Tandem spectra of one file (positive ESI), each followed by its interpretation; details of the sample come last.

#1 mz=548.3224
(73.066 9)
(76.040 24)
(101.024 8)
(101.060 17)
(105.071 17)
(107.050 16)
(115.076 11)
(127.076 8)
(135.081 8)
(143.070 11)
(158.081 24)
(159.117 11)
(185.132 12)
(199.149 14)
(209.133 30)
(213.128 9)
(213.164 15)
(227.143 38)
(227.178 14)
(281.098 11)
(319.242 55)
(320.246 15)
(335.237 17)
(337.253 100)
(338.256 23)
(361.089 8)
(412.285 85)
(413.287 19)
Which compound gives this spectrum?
Best ion formula, uncertain: C30H46NO8+. This ion alone may not settle the call. Estimated probability 0.85. Retention 498 s.

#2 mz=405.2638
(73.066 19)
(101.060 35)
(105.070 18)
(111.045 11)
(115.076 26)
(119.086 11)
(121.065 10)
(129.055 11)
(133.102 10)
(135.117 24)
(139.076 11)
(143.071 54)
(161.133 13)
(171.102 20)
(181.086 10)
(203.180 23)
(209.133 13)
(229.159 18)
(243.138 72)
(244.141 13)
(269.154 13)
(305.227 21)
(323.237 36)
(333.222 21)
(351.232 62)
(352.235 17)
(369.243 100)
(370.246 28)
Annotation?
Mass differences fit 2 H2O to 369.243. Fragments: 369.243 C24H33O3+, 243.138 C16H19O2+. [M+H]+ of C24H36O5; a weak lead is 3a-7,12-diketo-cholanic-acid, CC(CCC(=O)O)C1CCC2C3C(=O)CC4CC(O)CCC4(C)C3CC(=O)C12C or something close to it. Class: Steroids and steroid derivatives. Estimated probability 0.54. Retention 498 s.
Structure candidates for C24H36O5 [M+H]+, most likely first: 17% 3a-7,12-diketo-cholanic-acid, CC(CCC(=O)O)C1CCC2C3C(=O)CC4CC(O)CCC4(C)C3CC(=O)C12C | 9% 3alpha,11-Dihydroxy-12-oxo-5beta-chol-9(11)-en-24-oic Acid, CC(CCC(=O)O)C1CCC2C3CCC4CC(O)CCC4(C)C3=C(O)C(=O)C12C | 7% 3alpha,12alpha-Dihydroxy-6-oxo-5beta-chol-7-en-24-oic Acid, CC(CCC(=O)O)C1CCC2C3=CC(=O)C4CC(O)CCC4(C)C3CC(O)C21C | 4% CC(CCC(=O)O)C1CC(=O)C2=C3CCC4CC(O)CCC4(C)C3CC(O)C21C | 63% something else

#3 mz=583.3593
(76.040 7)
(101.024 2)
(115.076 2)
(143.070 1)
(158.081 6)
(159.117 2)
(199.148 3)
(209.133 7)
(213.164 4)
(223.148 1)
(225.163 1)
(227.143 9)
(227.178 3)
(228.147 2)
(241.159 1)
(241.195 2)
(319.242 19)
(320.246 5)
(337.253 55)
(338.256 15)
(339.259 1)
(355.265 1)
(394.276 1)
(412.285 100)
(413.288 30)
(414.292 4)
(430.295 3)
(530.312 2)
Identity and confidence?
Tentatively CC(CCC(=O)NCC(=O)O)C1CCC2C3C(O)CC4CC(OC(=O)CCC(=O)O)CCC4(C)C3CC(O)C12C (C30H47NO9, [M+NH4]+). Class: Steroids and steroid derivatives. Estimated probability 0.56. Retention 498 s.
Structure candidates for C30H47NO9 [M+NH4]+, most likely first: 56% CC(CCC(=O)NCC(=O)O)C1CCC2C3C(O)CC4CC(OC(=O)CCC(=O)O)CCC4(C)C3CC(O)C12C | 3% CC(CCC(=O)NCC(=O)O)C1CCC2C3C(O)CC4CC(O)CCC4(C)C3CC(OC(=O)CCC(=O)O)C12C (in silico) | 41% something else

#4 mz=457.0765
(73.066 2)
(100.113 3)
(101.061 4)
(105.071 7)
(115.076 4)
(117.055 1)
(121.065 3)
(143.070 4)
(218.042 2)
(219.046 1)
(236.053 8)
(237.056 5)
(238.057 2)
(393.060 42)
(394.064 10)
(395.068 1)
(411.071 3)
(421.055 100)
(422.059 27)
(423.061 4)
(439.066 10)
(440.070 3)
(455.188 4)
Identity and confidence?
Mass differences fit 2 H2O to 421.055, CH2O2 + H2O to 393.060. Fragment formulas: 439.066 C22H15O10+, 421.055 C22H13O9+, 393.060 C21H13O8+, 105.071 C8H9+. Best ion formula, uncertain: C22H17O11+. Estimated probability 0.63. Retention 496 s.

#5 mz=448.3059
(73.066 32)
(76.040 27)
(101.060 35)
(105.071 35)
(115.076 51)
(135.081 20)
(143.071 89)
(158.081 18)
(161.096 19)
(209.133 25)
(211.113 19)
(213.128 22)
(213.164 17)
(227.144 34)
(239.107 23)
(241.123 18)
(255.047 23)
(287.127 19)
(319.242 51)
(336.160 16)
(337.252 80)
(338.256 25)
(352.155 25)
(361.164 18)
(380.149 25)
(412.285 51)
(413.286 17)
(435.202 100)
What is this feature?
Best ion formula, uncertain: C26H42NO5+. Class: Steroids and steroid derivatives. Estimated probability 0.81. Retention 499 s.

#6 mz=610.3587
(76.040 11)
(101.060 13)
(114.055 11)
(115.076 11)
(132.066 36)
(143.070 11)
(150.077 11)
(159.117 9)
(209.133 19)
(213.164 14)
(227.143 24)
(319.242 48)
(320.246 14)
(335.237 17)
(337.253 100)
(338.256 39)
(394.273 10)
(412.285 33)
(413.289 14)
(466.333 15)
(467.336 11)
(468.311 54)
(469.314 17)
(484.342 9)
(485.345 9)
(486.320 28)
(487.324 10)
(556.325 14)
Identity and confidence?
Fragments with one fitting formula: 159.117 C12H15+, 132.066 C5H10NO3+, 114.055 C5H8NO2+, 101.060 C5H9O2+, 76.040 C2H6NO2+. Formula candidates: C32H52NO10+ (score 0.29, explains 96%). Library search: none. Retention 495 s.

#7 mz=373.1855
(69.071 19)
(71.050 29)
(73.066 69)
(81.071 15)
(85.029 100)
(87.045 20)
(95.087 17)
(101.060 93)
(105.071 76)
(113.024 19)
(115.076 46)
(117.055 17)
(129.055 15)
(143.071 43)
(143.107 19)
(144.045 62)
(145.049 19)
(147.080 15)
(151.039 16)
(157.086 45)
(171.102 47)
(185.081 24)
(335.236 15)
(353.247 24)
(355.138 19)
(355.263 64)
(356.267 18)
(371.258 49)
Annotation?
Best ion formula, uncertain: C18H29O8+. The call may need more than this one scan. Estimated probability 0.58. Retention 492 s.

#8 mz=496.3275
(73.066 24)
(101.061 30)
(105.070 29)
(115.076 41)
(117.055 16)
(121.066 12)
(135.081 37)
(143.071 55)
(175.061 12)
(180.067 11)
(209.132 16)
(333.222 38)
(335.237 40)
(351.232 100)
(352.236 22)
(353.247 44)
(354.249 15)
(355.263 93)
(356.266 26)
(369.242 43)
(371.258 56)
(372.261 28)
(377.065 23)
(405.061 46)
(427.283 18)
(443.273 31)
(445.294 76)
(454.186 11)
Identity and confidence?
Fragment formulas: 371.258 C24H35O3+, 369.242 C24H33O3+, 355.263 C24H35O2+, 353.247 C24H33O2+, 351.232 C24H31O2+, 115.076 C6H11O2+. Best ion formula, uncertain: C27H46NO7+. Estimated probability 0.57. Retention 498 s.
Structure candidates, most likely first: 9% CC(CCC(=O)NCCC(=O)O)C1CCC2C3C(O)CC4CC(O)CC(O)C4(C)C3CC(O)C12C as [M+H]+ | 7% COC(=O)CCC(C)C1CCC2C3C(=O)C(O)C4CC(O)CCC4(C)C3CC(OC(C)=O)C12C as [M+NH4]+ | 4% CC(=O)C(=O)OC1CCC2(C)C(C1)CC(O)C1C2CC(O)C2(C)C(C(C)CCC(=O)O)CCC12 as [M+NH4]+ | 80% something else

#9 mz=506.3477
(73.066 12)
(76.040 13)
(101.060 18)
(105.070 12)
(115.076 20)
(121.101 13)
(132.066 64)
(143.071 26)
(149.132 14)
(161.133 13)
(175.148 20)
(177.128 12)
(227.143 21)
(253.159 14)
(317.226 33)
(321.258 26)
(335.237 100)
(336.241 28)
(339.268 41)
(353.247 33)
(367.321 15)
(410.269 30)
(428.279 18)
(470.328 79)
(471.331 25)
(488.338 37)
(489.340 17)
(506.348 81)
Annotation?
Mass differences fit H2O to 488.338, 2 H2O to 470.328. C29H48NO6+; most likely C29H47NO6 as [M+H]+. No structure assigned. Class: Steroids and steroid derivatives. Estimated probability 0.92. Retention 494 s.

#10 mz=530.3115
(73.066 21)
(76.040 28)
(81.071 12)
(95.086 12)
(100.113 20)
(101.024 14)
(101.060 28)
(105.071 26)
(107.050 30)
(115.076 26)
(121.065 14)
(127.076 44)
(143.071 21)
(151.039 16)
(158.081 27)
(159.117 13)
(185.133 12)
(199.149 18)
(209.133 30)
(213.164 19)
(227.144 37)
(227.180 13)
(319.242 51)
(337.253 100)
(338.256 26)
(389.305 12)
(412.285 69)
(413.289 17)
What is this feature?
Fragments with one fitting formula: 107.050 C7H7O+, 105.071 C8H9+, 101.060 C5H9O2+, 101.024 C4H5O3+, 100.113 C6H14N+, 81.071 C6H9+, 76.040 C2H6NO2+, 73.066 C4H9O+. Formula candidates: C30H44NO7+ (score 0.54, explains 100%). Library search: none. Retention 498 s.

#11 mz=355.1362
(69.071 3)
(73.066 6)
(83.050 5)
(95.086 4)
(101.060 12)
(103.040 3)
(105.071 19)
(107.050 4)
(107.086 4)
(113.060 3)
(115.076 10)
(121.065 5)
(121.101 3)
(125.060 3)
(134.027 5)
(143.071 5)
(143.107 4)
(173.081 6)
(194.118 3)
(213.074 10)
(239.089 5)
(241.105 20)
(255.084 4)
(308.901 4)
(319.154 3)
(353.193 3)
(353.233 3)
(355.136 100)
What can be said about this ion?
C15H24NaO8+; most likely C15H24O8 as [M+Na]+. No structure assigned. This ion alone may not settle the call. Estimated probability 0.78. Retention 495 s.

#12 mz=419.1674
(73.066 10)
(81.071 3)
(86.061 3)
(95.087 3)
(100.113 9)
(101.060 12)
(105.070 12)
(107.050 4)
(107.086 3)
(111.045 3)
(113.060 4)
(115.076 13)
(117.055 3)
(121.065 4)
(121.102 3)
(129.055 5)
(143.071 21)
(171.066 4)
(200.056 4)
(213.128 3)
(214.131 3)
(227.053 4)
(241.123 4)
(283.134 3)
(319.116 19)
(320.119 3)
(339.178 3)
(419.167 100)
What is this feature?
Peaks explained: 319.116 C15H20NaO6+, 115.076 C6H11O2+, 105.070 C8H9+. Best ion formula, uncertain: C20H28NaO8+. Estimated probability 0.78. Retention 493 s.

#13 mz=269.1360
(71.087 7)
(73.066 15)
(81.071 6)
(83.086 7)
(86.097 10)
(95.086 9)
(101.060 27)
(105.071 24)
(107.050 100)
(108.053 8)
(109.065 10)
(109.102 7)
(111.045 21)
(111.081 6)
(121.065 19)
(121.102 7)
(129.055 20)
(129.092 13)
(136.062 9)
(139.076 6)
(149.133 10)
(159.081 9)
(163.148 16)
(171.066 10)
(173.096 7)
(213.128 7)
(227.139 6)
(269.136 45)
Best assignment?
Fragments with one fitting formula: 109.102 C8H13+, 105.071 C8H9+, 101.060 C5H9O2+, 95.086 C7H11+, 83.086 C6H11+, 81.071 C6H9+, 73.066 C4H9O+, 71.087 C5H11+. No confident formula. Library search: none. Retention 496 s.

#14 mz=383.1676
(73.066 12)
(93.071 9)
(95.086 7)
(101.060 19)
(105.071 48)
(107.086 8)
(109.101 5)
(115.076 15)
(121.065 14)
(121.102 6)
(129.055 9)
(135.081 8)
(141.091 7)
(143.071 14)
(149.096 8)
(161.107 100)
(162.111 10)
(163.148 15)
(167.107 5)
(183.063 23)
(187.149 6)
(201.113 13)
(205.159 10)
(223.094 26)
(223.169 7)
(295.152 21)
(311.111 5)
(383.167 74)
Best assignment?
Fragments with one fitting formula: 163.148 C12H19+, 161.107 C10H13N2+, 107.086 C8H11+, 105.071 C8H9+, 101.060 C5H9O2+, 95.086 C7H11+, 93.071 C7H9+, 73.066 C4H9O+. Formula candidates: C15H23N6O6+ (score 0.14, explains 100%). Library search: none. Retention 495 s.

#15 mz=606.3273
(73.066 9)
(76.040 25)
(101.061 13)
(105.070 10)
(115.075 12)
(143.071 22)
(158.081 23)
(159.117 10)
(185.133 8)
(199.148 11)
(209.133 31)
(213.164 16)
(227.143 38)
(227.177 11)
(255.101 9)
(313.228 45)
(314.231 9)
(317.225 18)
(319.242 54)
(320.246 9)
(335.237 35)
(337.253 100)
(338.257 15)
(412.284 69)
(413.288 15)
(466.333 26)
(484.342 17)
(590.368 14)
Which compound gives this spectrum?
Assigned ions: 412.284 C26H38NO3+, 337.253 C24H33O+. Best ion formula, uncertain: C32H48NO10+. Estimated probability 0.52. Retention 492 s.

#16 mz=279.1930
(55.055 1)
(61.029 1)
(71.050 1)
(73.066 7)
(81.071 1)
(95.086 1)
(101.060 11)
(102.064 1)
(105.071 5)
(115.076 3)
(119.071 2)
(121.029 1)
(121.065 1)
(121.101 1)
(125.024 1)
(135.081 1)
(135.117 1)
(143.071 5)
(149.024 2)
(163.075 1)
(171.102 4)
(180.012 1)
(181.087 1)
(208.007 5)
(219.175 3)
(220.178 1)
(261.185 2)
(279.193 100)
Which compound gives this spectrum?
Best ion formula, uncertain: C15H28NaO3+. Estimated probability 0.53. Retention 496 s.

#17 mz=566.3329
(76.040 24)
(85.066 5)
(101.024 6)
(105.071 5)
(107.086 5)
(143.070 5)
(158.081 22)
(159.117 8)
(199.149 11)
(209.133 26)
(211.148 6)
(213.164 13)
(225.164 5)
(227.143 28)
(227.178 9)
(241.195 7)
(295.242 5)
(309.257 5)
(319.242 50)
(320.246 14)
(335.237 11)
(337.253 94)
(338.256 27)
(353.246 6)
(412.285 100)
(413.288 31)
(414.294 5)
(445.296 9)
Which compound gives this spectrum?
Fragment formulas: 412.285 C26H38NO3+, 337.253 C24H33O+, 227.143 C16H19O+, 209.133 C16H17+, 158.081 C7H12NO3+, 76.040 C2H6NO2+. Tentatively CC(CCC(=O)NCC(=O)O)C1CCC2C3C(O)CC4CC(OC(=O)CCC(=O)O)CCC4(C)C3CC(O)C12C (C30H47NO9, [M+H]+). Class: Steroids and steroid derivatives. Estimated probability 0.70. Retention 497 s.
Structure candidates for C30H47NO9 [M+H]+, most likely first: 70% CC(CCC(=O)NCC(=O)O)C1CCC2C3C(O)CC4CC(OC(=O)CCC(=O)O)CCC4(C)C3CC(O)C12C | 30% something else

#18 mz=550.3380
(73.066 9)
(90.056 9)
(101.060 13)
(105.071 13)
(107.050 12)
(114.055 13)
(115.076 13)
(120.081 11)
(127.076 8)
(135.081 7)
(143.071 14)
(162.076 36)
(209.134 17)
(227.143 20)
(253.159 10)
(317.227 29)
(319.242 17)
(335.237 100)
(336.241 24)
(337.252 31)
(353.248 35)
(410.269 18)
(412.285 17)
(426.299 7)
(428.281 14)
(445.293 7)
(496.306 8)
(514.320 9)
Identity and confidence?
Fragments: 412.285 C26H38NO3+, 353.248 C24H33O2+, 337.252 C24H33O+, 227.143 C16H19O+, 209.134 C16H17+, 162.076 C6H12NO4+. Best ion formula, uncertain: C30H48NO8+. Estimated probability 0.57. Retention 494 s.

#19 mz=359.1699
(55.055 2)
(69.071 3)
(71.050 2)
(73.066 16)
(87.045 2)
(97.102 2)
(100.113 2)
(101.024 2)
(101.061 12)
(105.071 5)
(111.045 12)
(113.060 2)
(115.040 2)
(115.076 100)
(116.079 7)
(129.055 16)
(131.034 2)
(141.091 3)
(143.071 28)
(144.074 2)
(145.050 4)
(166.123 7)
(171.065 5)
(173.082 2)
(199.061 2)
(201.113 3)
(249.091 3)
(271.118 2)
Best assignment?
Formula candidates: C17H27O8+ (score 0.72, explains 88%). The first would be C17H26O8 as [M+H]+. Assuming C17H27O8+: peaks explained: 129.055 C6H9O3+, 115.076 C6H11O2+, 101.061 C5H9O2+, 73.066 C4H9O+. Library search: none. Retention 495 s.

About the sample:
Organism or sample type: Fusarium fujikuroi
Mass spectrometer: Q Exactive
Study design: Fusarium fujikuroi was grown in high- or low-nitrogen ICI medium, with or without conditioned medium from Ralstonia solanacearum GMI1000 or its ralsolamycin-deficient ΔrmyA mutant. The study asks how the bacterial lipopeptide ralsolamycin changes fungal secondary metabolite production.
Material: culture extract
Medium: high-nitrogen ICI medium (60 mM NH4NO3)
Treatment: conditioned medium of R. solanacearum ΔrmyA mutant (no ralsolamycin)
Dataset: Fusarium
Tags: Co-Culture 10% ICI 100% ICI
